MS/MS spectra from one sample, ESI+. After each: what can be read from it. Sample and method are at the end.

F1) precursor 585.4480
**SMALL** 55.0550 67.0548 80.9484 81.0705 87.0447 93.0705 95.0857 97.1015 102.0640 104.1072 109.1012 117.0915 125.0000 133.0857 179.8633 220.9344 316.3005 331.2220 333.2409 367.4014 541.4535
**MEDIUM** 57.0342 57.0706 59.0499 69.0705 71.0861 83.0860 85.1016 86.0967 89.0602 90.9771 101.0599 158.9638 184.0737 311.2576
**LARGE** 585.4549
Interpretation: Low-mass fragments fit 117.0915 C6H13O2+, 109.1012 C8H13+, 104.1072 C5H14NO+, 101.0599 C5H9O2+, 97.1015 C7H13+, 95.0857 C7H11+, 93.0705 C7H9+, 89.0602 C4H9O2+, 87.0447 C4H7O2+, 86.0967 C5H12N+, 85.1016 C6H13+, 83.0860 C6H11+, 81.0705 C6H9+, 71.0861 C5H11+, 69.0705 C5H9+, 67.0548 C5H7+, 57.0706 C4H9+, 57.0342 C3H5O+, 55.0550 C4H7+. Formula: undetermined. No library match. RT = 69.0 min

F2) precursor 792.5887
**SMALL** 57.0707 69.0705 83.0861 95.0859 97.1015 104.1073 125.0002 185.0769 587.5052 610.4880
**MEDIUM** 86.0969 [C5H12N+] 146.9818 609.4846
**LARGE** 184.0733 [C5H15NO4P+]
Interpretation: Likely the lipid PC O-38:6 (C46H82NO7P, [M+H]+). RT = 66.9 min

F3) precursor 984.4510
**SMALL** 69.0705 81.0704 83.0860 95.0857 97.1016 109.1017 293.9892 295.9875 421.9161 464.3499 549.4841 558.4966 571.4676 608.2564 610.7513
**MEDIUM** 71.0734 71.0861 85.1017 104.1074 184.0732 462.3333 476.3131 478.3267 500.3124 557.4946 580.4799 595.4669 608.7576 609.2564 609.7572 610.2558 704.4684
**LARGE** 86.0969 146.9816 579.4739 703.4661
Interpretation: Low-mass fragments fit 104.1074 C5H14NO+, 97.1016 C7H13+, 95.0857 C7H11+, 86.0969 C5H12N+, 85.1017 C6H13+, 83.0860 C6H11+, 81.0704 C6H9+, 71.0861 C5H11+, 69.0705 C5H9+. Formula: undetermined. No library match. RT = 64.4 min

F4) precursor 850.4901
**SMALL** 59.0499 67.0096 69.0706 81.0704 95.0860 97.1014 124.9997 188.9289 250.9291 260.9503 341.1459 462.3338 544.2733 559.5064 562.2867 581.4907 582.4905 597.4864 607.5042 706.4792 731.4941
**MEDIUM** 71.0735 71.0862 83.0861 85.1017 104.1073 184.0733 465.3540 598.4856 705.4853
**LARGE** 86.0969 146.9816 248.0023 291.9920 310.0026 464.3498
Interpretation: Low-mass fragments fit 104.1073 C5H14NO+, 97.1014 C7H13+, 86.0969 C5H12N+, 85.1017 C6H13+, 83.0861 C6H11+, 81.0704 C6H9+, 71.0862 C5H11+, 69.0706 C5H9+. Formula: undetermined. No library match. RT = 67.3 min

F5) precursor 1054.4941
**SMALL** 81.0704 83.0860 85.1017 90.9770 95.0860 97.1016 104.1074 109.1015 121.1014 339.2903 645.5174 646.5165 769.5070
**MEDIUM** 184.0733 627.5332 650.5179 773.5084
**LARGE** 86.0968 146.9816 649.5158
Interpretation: Low-mass fragments fit 86.0968 C5H12N+, 83.0860 C6H11+. Formula: undetermined. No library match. RT = 68.9 min

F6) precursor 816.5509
**SMALL** 57.0707 [C4H9+] 67.0548 69.0703 71.0735 71.0860 81.0704 [C6H9+] 83.0860 85.1015 93.0702 95.0858 [C7H11+] 104.1070 109.1012 117.0700 119.0856 124.9997 131.0854 163.0157 181.0262 441.2363 476.3130 478.3283 [C22H50NNaO6P+] 500.3129 501.2371 526.3289 527.3322 612.5064 757.4750
**MEDIUM** 184.0732 313.2733 611.5015 634.4882
**LARGE** 86.0969 [C5H12N+] 146.9816 [C2H5NaO4P+] 633.4842 [C33H71NaO7P+]
Interpretation: Ion C45H80NNaO8P+, likely [M+Na]+ of C45H80NO8P; structure open. Class: Glycerophospholipids. RT = 65.6 min

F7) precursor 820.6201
**SMALL** 57.0707 69.0705 83.0861 97.1014 104.1071 124.9999 185.0768 637.5164 [C35H74O7P+]
**MEDIUM** 86.0969 [C5H12N+] 146.9816
**LARGE** 184.0732 [C5H15NO4P+]
Interpretation: Likely the lipid PC O-40:6 (C48H86NO7P, [M+H]+). RT = 69.8 min

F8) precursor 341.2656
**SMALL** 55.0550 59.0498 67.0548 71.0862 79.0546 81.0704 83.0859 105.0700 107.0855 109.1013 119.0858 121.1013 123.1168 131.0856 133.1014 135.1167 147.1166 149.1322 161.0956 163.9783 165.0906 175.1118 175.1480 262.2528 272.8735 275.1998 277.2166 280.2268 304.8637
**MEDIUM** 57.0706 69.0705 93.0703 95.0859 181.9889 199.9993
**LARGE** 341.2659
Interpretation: Low-mass fragments fit 135.1167 C10H15+, 133.1014 C10H13+, 131.0856 C10H11+, 123.1168 C9H15+, 121.1013 C9H13+, 119.0858 C9H11+, 109.1013 C8H13+, 107.0855 C8H11+, 105.0700 C8H9+, 95.0859 C7H11+, 93.0703 C7H9+, 83.0859 C6H11+, 81.0704 C6H9+, 79.0546 C6H7+, 71.0862 C5H11+, 69.0705 C5H9+, 67.0548 C5H7+, 59.0498 C3H7O+. Formula: undetermined. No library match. RT = 66.8 min

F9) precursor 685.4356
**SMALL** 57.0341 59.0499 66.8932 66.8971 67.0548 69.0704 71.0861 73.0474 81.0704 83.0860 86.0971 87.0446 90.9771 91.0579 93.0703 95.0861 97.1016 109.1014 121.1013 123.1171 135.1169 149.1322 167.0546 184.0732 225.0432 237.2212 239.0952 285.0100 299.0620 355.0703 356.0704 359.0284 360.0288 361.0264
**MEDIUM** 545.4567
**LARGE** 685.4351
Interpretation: Low-mass fragments fit 135.1169 C10H15+, 123.1171 C9H15+, 121.1013 C9H13+, 109.1014 C8H13+, 97.1016 C7H13+, 95.0861 C7H11+, 93.0703 C7H9+, 87.0446 C4H7O2+, 86.0971 C5H12N+, 83.0860 C6H11+, 81.0704 C6H9+, 71.0861 C5H11+, 69.0704 C5H9+, 67.0548 C5H7+, 57.0341 C3H5O+. Formula: undetermined. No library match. RT = 68.4 min

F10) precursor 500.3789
**SMALL** 55.0548 [C4H7+] 57.0705 [C4H9+] 67.0549 [C5H7+] 69.0703 [C5H9+] 79.0546 [C6H7+] 83.0859 [C6H11+] 90.9769 93.0703 [C7H9+] 109.1013 [C8H13+] 121.1012 [C9H13+] 175.1329 [C9H19O3+] 262.2535 [C18H32N+] 270.8752 272.8743 274.8722 274.9532 317.1445 334.8060 354.7948 360.7862
**MEDIUM** 57.0342 [C3H5O+] 81.0704 [C6H9+] 95.0857 [C7H11+] 104.1072 117.0911 [C6H13O2+] 124.9998 163.0152 181.0259 184.0731 [C9H12O4+•] 276.9495 336.8029 338.7999 362.7819 364.7802
**LARGE** 59.0499 [C3H7O+] 86.0969
Interpretation: Ion formula probably C24H54NO9+. RT = 64.2 min

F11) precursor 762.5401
**SMALL** 55.0549 66.9327 67.0549 69.0706 [C5H9+] 75.0447 81.0704 [C6H9+] 83.0861 [C6H11+] 87.1001 93.0702 95.0860 97.1014 [C7H13+] 99.1170 [C7H15+] 104.1072 [C5H14NO+] 107.0857 109.1012 111.1171 113.1327 135.1166 164.9922 464.3483 476.3136 478.3297 558.4944 704.4699
**MEDIUM** 57.0343 [C3H5O+] 184.0732 557.4921 [C35H66NaO3+] 580.4760 703.4661
**LARGE** 57.0706 [C4H9+] 71.0862 [C5H11+] 85.1017 [C6H13+] 86.0969 [C5H12N+] 146.9816 [C2H5NaO4P+] 579.4740
Interpretation: Ion C42H78NNaO7P+, likely [M+Na]+ of C42H78NO7P; structure open. Class: Glycerophospholipids. RT = 64.9 min

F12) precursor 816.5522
**SMALL** 57.0706 [C4H9+] 59.0498 71.0736 71.0862 79.0547 83.0860 [C6H11+] 87.1001 97.1013 [C7H13+] 104.1070 [C5H14NO+] 109.1014 [C8H13+] 121.1014 123.1170 124.9997 163.0157 181.0256 477.3171 478.3262 500.3125 [C24H48NNaO6P+] 501.2374 [C26H39NaO6P+] 504.3439 [C24H52NNaO6P+] 505.3483 526.3289 528.3445 611.5042 632.5136
**MEDIUM** 67.0550 [C5H7+] 69.0705 [C5H9+] 81.0704 [C6H9+] 95.0859 [C7H11+] 313.2737 [C19H37O3+] 476.3126 [C22H48NNaO6P+] 634.4877
**LARGE** 86.0969 [C5H12N+] 146.9817 [C2H5NaO4P+] 184.0732 633.4845 [C33H71NaO7P+]
Interpretation: Ion C45H80NNaO8P+, likely [M+Na]+ of C45H80NO8P; structure open. A better scan would help confirm this. RT = 66.2 min

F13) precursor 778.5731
**SMALL** 104.1074 124.9998 313.2733 596.4722
**MEDIUM** 86.0969 [C5H12N+] 146.9816 595.4691
**LARGE** 184.0732 [C5H15NO4P+]
Interpretation: Ion formula probably C45H81NO7P+. RT = 64.9 min

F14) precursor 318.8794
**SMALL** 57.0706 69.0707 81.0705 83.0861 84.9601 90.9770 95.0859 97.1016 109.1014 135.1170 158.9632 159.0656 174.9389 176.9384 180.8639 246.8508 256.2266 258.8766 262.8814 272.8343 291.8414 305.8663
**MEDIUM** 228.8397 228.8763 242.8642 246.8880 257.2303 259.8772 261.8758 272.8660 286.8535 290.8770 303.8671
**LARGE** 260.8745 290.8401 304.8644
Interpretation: Reads as inorganic or metal-containing ion. RT = 69.0 min

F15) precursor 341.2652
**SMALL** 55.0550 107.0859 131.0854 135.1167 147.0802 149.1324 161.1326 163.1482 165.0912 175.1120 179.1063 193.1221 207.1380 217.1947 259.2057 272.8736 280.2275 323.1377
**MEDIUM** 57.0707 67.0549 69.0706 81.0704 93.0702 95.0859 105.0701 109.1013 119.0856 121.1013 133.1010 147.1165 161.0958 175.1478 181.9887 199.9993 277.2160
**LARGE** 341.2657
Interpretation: Low-mass fragments fit 135.1167 C10H15+, 133.1010 C10H13+, 131.0854 C10H11+, 121.1013 C9H13+, 119.0856 C9H11+, 109.1013 C8H13+, 107.0859 C8H11+, 105.0701 C8H9+, 95.0859 C7H11+, 93.0702 C7H9+, 81.0704 C6H9+, 69.0706 C5H9+, 67.0549 C5H7+. Formula: undetermined. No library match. RT = 65.4 min

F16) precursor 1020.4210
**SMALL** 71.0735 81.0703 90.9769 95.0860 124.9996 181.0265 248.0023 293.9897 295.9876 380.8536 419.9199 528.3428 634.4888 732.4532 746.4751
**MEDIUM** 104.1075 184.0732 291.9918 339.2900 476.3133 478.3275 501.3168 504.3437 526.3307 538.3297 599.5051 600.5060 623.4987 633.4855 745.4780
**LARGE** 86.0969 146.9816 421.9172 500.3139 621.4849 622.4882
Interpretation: Low-mass fragments fit 104.1075 C5H14NO+, 95.0860 C7H11+, 86.0969 C5H12N+. Formula: undetermined. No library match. RT = 65.9 min

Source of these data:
Species: Bathymodiolus childressi
MS platform: Q Exactive
Preparation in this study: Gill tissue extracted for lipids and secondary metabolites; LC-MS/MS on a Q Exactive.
Sample: material: gill tissue
Title: Bathymodiolus comp
Accession: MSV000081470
